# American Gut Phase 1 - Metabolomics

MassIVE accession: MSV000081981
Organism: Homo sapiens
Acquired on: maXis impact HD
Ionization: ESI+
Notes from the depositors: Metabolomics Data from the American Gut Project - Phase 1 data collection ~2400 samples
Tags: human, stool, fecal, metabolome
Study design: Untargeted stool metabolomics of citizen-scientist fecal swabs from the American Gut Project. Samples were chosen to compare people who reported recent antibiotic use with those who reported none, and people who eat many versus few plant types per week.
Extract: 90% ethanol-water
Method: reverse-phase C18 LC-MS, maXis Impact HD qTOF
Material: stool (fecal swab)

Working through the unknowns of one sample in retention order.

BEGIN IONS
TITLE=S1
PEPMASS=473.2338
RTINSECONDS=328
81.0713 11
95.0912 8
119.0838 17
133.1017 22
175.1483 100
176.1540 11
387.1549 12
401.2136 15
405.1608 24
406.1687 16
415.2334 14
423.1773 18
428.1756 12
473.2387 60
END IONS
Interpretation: Losses from the precursor: C2H7N to 428.1756.

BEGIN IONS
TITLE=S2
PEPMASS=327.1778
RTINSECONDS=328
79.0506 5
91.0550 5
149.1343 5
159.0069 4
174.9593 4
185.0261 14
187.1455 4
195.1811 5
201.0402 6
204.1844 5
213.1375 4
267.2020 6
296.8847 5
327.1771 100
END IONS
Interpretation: By mass alone: 91.0550 C7H7+. Often a marker: 91.0550 (benzyl or tropylium); isomers are possible.

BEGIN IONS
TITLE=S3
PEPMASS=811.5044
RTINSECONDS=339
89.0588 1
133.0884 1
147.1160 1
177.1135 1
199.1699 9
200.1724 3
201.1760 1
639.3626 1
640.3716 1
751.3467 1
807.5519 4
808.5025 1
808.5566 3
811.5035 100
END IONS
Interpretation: [M+Na]+ of C38H76O16; best candidate, uncertain: CCCCCCCCCC(=O)OCCOCCOCCOCCOCCOCCOCCOCCOCCOCCOCCOCCOCCOCCO.

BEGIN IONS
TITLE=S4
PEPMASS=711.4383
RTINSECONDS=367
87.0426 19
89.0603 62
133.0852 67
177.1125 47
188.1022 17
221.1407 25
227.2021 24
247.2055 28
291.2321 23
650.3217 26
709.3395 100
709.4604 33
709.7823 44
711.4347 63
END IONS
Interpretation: By mass alone: 89.0603 C4H9O2+. Often a marker: 89.0603 (polyethylene glycol unit); isomers are possible.

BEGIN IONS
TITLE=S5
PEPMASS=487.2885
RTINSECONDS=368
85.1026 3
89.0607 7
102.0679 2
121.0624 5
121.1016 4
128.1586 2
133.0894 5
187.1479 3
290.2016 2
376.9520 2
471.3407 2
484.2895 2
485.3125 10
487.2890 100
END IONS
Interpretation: By mass alone: 121.1016 C9H13+.

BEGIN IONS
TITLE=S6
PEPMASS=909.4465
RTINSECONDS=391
87.0441 9 C4H7O2+
89.0602 7 C4H9O2+
549.3168 6 C32H46NaO6+
609.3368 10 C34H50NaO8+
669.3741 11
729.3817 11 C38H58NaO12+
730.3908 9
809.5612 8
849.4271 14
850.4254 7 C42H67NaO16+•
906.4655 6
907.4684 7
907.5706 11
909.4479 100 C44H70NaO18+ precursor
END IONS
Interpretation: Best ion formula, uncertain: C44H70NaO18+.

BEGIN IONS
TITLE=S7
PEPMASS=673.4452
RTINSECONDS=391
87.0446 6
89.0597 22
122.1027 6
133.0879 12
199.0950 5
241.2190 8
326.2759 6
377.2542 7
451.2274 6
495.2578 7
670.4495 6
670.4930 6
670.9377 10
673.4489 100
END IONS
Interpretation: Best ion formula, uncertain: C34H66NaO11+. The call may need more than this one scan.

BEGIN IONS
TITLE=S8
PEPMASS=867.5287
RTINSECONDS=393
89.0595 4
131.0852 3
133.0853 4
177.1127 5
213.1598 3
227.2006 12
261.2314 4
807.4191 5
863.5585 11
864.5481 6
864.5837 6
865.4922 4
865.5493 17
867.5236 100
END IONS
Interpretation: By mass alone: 131.0852 C10H11+, 89.0595 C4H9O2+. Often a marker: 89.0595 (polyethylene glycol unit); isomers are possible.

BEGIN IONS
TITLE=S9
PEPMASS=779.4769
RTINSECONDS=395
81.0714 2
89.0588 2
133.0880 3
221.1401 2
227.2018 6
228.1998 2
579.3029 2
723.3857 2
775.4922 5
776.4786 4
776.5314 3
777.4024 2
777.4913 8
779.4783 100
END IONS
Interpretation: By mass alone: 89.0588 C4H9O2+. Often a marker: 89.0588 (polyethylene glycol unit); isomers are possible.

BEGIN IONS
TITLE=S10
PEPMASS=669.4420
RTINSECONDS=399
89.0601 5 C4H9O2+
133.0865 5
227.2009 100 C14H27O2+
228.2028 10
325.2743 11 C20H37O3+
487.3010 7
547.3217 6
548.3319 4
607.3454 14
666.3775 5
667.3690 58
END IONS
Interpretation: Likely formula C33H64O13 ([M+H]+, ion C33H65O13+).
Ranked candidates for C33H64O13 [M+H]+: CCCCCCCCCCCC(=O)OCCOCCOCCOCCOCCOCCOCCOCCOCCOCCC(=O)O (34%); CCCCCCCCCCCC(=O)OCCOCCOCCOCCOCCOCCOCCOCCOCCOCC(=O)OC (23%); other (43%)

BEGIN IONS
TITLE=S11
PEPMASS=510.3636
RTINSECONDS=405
89.0603 6 C4H9O2+
133.0864 8
177.1110 8
227.2007 100 C14H27O2+
228.2032 15
255.2322 70 C16H31O2+
256.2370 11
465.3451 4
507.2932 5
510.3623 33 C25H52NO9+ precursor
END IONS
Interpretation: Best ion formula, uncertain: C25H52NO9+.
Ranked candidates for C25H48O9 [M+NH4]+: CCCCCCCCCCCC(=O)OCCOCCOCCOCCOCCOCC(=O)OC (42%); CCCCCCCCCCCC(=O)OCCOCCOCCOCCOCCOCCC(=O)O (12%); other (46%)

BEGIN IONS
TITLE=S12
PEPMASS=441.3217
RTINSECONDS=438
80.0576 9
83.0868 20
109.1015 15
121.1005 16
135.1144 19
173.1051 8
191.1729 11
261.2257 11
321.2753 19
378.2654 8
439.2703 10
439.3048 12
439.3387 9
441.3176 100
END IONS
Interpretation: Best ion formula, uncertain: C25H45O6+.

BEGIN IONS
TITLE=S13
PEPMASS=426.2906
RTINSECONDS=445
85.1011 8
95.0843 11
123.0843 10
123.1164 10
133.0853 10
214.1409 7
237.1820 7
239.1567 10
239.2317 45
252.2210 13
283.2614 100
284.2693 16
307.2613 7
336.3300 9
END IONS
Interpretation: By mass alone: 123.1164 C9H15+, 85.1011 C6H13+.

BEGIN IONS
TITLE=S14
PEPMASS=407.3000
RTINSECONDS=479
89.0593 41 C4H9O2+
90.0613 9
95.0835 12
109.1005 12 C8H13+
111.1171 9 C8H15+
120.0734 10
131.0723 10
132.0712 10
133.0872 18
155.1031 11
171.1380 18 C10H19O2+
177.1106 22
267.2686 8 C18H35O+
311.2955 100 C20H39O2+
END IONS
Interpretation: Best ion formula, uncertain: C21H43O7+.

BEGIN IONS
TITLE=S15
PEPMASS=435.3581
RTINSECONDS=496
98.9833 100 H4O4P+
116.9960 20
198.9905 4
213.0098 5
214.9854 7
219.1611 5
242.9031 4
267.1017 5
267.1711 9 C12H28O4P+
283.2646 8
311.2882 5
418.7630 5
433.2994 18
END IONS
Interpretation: [M+H]+ of C24H51O4P; best candidate, uncertain: Tris(2-ethylhexyl)phosphate, CCCCC(CC)COP(=O)(OCC(CC)CCCC)OCC(CC)CCCC. Likely class: Organic phosphoric acids and derivatives. A better scan would help confirm this.
Ranked candidates for C24H51O4P [M+H]+: Tris(2-ethylhexyl)phosphate, CCCCC(CC)COP(=O)(OCC(CC)CCCC)OCC(CC)CCCC (54%); other (46%)

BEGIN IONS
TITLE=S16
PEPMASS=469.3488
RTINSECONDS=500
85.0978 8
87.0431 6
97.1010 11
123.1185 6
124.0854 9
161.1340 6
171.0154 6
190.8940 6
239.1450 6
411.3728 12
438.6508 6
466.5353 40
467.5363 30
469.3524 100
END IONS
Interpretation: By mass alone: 97.1010 C7H13+, 87.0431 C4H7O2+.

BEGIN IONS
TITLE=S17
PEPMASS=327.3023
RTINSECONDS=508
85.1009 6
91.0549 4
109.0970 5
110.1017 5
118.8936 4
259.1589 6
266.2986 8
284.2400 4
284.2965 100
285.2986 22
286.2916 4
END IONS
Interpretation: Losses from the precursor: HNCO to 284.2965. By mass alone: 85.1009 C6H13+.

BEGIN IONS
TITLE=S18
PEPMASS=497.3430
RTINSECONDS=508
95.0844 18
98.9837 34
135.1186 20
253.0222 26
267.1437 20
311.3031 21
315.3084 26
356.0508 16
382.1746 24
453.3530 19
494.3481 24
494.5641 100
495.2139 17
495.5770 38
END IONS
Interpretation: Losses from the precursor: CO2 to 453.3530.

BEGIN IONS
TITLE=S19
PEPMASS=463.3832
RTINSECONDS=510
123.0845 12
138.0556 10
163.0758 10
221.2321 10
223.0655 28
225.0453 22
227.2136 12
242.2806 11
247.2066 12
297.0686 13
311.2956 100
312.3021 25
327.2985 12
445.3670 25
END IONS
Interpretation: By mass alone: 138.0556 C7H8NO2+.

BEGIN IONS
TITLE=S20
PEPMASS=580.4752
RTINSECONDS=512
81.0687 15 C6H9+
89.0607 9
117.0916 10 C6H13O2+
144.1009 14
174.1096 10
200.1194 10
227.1983 16
232.2205 10
255.2349 17
311.2939 100 C20H39O2+
312.3021 24
577.3828 13
578.3730 15
580.4780 50 C31H66NO8+ precursor
END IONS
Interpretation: Tentatively CCCCCCCCCCCCCCCCCC(=O)OCCOCCOCCOCCOCCOCCOC or a related isomer (C31H62O8, [M+NH4]+). Likely class: Fatty Acyls. A better scan would help confirm this.
Ranked candidates for C31H62O8 [M+NH4]+: CCCCCCCCCCCCCCCCCC(=O)OCCOCCOCCOCCOCCOCCOC (62%); other (38%)

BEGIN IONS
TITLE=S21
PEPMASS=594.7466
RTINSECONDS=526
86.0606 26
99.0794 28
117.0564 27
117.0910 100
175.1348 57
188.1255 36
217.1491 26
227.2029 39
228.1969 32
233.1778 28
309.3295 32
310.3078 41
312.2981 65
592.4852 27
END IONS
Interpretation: By mass alone: 117.0910 C6H13O2+, 86.0606 C4H8NO+.

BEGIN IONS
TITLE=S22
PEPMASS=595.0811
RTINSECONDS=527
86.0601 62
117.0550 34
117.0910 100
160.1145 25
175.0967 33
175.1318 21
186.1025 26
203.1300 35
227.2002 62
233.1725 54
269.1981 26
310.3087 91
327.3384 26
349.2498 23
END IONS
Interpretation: By mass alone: 117.0910 C6H13O2+, 117.0550 C5H9O3+, 86.0601 C4H8NO+.

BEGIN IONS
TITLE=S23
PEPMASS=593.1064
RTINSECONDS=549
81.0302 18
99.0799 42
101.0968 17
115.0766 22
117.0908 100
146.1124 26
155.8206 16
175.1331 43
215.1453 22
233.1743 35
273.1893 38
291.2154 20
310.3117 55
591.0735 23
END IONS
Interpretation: By mass alone: 101.0968 C6H13O+.

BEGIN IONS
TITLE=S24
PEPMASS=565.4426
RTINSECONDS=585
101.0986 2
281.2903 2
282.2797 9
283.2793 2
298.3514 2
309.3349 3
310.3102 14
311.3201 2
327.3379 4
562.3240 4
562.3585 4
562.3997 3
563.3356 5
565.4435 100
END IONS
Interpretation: Best ion formula, uncertain: C32H62NaO6+. Another ion of the same compound would help confirm this.

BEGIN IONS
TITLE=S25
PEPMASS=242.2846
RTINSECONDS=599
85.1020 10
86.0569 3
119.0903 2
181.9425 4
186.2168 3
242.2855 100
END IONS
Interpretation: Best ion formula, uncertain: C16H36N+.

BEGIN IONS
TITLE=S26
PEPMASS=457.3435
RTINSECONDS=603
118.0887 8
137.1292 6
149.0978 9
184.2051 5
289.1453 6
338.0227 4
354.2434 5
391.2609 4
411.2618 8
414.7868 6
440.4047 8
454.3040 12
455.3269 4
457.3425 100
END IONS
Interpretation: Best ion formula, uncertain: C28H45N2O3+. A better scan would help confirm this.

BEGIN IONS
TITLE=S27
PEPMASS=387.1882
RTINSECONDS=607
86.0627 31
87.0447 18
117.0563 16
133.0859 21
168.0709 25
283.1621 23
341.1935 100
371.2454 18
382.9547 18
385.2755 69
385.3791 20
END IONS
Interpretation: By mass alone: 87.0447 C4H7O2+.

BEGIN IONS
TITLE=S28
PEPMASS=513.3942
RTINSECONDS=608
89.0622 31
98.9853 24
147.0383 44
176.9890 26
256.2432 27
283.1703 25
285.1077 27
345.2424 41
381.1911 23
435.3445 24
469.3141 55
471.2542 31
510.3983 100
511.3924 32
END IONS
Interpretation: Best ion formula, uncertain: C33H53O4+. A better scan would help confirm this. Much of the strong signal is not assigned to this ion.

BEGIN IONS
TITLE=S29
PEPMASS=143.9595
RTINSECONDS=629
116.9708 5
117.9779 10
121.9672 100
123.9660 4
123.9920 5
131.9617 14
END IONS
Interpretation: Likely inorganic or metal-containing ion. A better scan would help confirm this.

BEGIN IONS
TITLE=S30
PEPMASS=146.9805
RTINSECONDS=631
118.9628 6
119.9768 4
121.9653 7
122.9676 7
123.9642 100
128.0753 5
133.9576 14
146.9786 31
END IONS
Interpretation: Likely inorganic or metal-containing ion.
